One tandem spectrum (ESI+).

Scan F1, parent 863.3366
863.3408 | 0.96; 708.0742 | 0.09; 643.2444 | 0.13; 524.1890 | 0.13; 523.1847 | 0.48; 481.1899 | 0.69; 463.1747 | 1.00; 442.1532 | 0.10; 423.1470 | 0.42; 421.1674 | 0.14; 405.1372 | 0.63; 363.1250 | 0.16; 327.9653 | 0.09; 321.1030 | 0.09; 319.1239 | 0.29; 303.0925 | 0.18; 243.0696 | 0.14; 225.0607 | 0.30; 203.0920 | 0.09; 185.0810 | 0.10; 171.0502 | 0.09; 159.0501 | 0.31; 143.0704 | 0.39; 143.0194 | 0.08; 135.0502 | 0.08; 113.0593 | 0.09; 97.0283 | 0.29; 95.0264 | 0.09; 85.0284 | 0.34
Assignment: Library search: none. No confident formula. Small ions: 143.0704 C7H11O3+, 97.0283 C5H5O2+, 85.0284 C4H5O2+. RT = 0.5 min

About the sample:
Organism: Homo sapiens
Acquired on: Q Exactive
Study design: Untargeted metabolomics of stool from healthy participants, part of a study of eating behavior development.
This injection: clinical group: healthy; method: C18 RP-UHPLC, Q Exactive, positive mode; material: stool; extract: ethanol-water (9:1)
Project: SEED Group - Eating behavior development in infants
